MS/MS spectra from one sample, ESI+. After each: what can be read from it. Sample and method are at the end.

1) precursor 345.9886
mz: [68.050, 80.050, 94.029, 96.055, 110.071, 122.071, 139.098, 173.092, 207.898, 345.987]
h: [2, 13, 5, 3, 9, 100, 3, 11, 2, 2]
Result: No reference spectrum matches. No confident formula. Fragments with one fitting formula: 122.071 C6H8N3+, 110.071 C5H8N3+, 94.029 C5H4NO+, 80.050 C5H6N+. Retention 196 s.

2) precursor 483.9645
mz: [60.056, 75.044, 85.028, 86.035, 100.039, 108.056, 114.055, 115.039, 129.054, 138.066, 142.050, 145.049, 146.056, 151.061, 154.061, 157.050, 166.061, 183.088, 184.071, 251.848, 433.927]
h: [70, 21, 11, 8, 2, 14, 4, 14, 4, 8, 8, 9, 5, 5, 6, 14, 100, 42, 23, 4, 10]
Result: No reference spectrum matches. No confident formula. Fragments with one fitting formula: 157.050 C7H9O4+, 145.049 C6H9O4+, 142.050 C6H8NO3+, 138.066 C6H8N3O+, 115.039 C5H7O3+, 108.056 C5H6N3+, 85.028 C4H5O2+, 75.044 C3H7O2+. Retention 197 s.

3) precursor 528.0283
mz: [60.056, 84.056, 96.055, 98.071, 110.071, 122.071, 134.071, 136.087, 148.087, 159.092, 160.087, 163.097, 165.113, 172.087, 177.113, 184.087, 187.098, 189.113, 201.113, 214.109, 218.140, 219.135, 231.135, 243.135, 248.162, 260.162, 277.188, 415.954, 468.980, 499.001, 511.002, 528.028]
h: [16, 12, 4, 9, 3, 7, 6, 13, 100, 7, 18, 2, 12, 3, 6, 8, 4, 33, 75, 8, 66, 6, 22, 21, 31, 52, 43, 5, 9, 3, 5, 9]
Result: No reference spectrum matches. No confident formula. Fragments with one fitting formula: 165.113 C8H13N4+, 160.087 C9H10N3+, 159.092 C10H11N2+, 148.087 C8H10N3+, 136.087 C7H10N3+, 122.071 C6H8N3+, 98.071 C4H8N3+, 84.056 C3H6N3+. Retention 197 s.

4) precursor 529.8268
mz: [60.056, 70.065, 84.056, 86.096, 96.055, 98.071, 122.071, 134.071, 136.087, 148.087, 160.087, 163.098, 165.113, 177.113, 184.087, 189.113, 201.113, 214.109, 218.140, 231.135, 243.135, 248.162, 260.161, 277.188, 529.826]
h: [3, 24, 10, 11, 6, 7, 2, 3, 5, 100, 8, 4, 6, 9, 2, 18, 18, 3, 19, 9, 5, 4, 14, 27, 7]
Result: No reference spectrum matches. No confident formula. Fragments with one fitting formula: 165.113 C8H13N4+, 160.087 C9H10N3+, 148.087 C8H10N3+, 98.071 C4H8N3+, 96.055 C4H6N3+, 86.096 C5H12N+, 84.056 C3H6N3+, 70.065 C4H8N+. Commonly read as 70.065 (proline immonium), though other structures fit. Retention 202 s.

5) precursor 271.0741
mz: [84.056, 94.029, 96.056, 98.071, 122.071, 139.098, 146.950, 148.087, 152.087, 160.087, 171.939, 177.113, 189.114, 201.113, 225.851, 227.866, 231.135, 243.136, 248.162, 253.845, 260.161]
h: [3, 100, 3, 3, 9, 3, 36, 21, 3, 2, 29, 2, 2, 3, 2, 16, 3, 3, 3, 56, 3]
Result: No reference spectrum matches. No confident formula. Fragments with one fitting formula: 94.029 C5H4NO+. Retention 204 s.

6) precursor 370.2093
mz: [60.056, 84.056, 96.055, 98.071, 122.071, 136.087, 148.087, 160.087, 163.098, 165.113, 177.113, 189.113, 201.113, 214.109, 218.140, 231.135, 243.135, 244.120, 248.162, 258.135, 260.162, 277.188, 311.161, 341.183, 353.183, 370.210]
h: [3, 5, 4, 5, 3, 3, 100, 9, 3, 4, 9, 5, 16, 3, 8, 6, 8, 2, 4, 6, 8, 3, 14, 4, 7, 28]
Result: Peaks explained: 201.113 C11H13N4+, 148.087 C8H10N3+. C17H24N9O+; most likely C17H23N9O as [M+H]+. No structure assigned. Retention 208 s.

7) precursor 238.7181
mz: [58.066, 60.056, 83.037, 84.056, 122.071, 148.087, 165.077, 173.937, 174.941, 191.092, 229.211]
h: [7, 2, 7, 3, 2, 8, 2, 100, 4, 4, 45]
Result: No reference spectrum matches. No confident formula. Retention 209 s.

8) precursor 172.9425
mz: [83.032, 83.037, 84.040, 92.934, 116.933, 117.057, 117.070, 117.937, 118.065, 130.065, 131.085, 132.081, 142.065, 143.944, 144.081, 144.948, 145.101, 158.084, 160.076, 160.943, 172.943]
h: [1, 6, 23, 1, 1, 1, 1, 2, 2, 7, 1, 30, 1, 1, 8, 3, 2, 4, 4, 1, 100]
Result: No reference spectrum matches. No confident formula. Neutral losses: CO to 144.948. Retention 211 s.

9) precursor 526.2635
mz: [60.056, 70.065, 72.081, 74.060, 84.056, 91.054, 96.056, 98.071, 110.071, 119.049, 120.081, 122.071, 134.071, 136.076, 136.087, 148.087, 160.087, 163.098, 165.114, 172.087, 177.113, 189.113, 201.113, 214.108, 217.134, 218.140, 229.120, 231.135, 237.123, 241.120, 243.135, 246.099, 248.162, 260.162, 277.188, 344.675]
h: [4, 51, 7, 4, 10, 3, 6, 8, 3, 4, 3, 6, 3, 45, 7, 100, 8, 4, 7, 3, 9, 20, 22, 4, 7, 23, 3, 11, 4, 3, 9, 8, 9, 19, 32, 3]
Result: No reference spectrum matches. No confident formula. Fragments with one fitting formula: 160.087 C9H10N3+, 148.087 C8H10N3+, 136.087 C7H10N3+, 136.076 C8H10NO+, 98.071 C4H8N3+, 84.056 C3H6N3+, 72.081 C4H10N+, 70.065 C4H8N+. Commonly read as 136.076 (tyrosine immonium), 70.065 (proline immonium), though other structures fit. Retention 213 s.

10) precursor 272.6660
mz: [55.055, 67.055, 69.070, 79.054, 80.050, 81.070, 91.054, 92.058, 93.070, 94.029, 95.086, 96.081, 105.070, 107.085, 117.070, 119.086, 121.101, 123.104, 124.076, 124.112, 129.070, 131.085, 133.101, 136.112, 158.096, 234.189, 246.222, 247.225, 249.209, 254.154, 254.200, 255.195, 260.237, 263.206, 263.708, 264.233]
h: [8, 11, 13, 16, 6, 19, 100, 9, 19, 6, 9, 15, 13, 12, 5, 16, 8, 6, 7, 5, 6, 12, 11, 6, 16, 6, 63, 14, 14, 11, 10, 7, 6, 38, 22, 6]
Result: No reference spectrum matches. No confident formula. Fragments with one fitting formula: 69.070 C5H9+, 67.055 C5H7+, 55.055 C4H7+. Retention 216 s.

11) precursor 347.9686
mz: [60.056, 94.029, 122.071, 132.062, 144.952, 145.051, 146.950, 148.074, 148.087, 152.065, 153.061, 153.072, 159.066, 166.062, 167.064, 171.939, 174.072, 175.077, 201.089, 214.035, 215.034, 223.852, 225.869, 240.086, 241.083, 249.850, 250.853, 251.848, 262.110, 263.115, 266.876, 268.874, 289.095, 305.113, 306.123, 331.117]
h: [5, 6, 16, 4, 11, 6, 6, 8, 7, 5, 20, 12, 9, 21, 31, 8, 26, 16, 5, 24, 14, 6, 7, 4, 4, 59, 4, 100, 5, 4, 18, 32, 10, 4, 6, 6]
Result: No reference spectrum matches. No confident formula. Fragments with one fitting formula: 122.071 C6H8N3+, 94.029 C5H4NO+. Retention 219 s.

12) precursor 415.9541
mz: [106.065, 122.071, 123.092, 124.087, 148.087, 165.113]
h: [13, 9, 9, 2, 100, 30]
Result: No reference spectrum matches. No confident formula. Fragments with one fitting formula: 165.113 C8H13N4+, 148.087 C8H10N3+, 123.092 C7H11N2+, 122.071 C6H8N3+, 106.065 C7H8N+. Retention 220 s.

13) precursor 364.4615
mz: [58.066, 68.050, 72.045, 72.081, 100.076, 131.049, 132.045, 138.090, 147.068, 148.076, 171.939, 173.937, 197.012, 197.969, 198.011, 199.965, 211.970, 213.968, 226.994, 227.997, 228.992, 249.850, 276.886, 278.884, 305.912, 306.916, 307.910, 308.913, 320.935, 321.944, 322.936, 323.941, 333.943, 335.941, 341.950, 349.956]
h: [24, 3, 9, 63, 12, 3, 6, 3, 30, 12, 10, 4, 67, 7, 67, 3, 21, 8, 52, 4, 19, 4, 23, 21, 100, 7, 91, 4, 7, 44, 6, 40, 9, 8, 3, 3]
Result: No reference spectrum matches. No confident formula. Fragments with one fitting formula: 100.076 C5H10NO+, 72.081 C4H10N+, 72.045 C3H6NO+, 58.066 C3H8N+. Retention 225 s.

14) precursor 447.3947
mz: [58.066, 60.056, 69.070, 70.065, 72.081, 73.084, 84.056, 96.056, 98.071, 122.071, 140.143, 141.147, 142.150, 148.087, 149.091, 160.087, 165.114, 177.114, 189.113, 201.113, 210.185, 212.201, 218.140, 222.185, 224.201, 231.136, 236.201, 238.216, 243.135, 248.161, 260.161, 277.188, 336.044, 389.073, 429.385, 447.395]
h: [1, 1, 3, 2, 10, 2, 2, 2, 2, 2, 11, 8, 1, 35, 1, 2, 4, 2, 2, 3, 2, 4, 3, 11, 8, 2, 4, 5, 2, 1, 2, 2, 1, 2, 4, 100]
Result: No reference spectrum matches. No confident formula. Neutral losses: H2O to 429.385. Fragments with one fitting formula: 165.114 C8H13N4+, 160.087 C9H10N3+, 148.087 C8H10N3+, 140.143 C9H18N+, 122.071 C6H8N3+, 84.056 C3H6N3+, 72.081 C4H10N+, 69.070 C5H9+. Retention 226 s.

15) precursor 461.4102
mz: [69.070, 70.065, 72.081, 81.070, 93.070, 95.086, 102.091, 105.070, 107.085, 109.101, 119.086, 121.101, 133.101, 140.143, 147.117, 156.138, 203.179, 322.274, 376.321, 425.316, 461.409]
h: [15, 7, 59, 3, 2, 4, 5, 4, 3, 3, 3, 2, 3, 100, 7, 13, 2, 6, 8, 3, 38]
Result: Fragment formulas: 140.143 C9H18N+, 72.081 C4H10N+, 69.070 C5H9+. C29H53N2O2+; most likely C29H52N2O2 as [M+H]+. No structure assigned. Retention 226 s.

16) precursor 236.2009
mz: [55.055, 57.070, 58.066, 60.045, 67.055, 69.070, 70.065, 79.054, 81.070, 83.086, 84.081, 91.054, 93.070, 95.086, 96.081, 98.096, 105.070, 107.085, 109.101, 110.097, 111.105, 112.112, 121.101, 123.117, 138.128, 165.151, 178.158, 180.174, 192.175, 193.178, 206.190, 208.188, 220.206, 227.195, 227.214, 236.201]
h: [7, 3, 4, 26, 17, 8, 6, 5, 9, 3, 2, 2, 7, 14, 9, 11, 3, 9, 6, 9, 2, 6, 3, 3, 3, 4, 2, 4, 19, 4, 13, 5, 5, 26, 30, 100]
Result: Assigned ions: 192.175 C13H22N+, 67.055 C5H7+, 60.045 C2H6NO+. Ion formula C15H26NO+; adduct and structure open. Retention 227 s.

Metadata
Source given for the study: environmental samples
Acquired on: Q Exactive
Preparation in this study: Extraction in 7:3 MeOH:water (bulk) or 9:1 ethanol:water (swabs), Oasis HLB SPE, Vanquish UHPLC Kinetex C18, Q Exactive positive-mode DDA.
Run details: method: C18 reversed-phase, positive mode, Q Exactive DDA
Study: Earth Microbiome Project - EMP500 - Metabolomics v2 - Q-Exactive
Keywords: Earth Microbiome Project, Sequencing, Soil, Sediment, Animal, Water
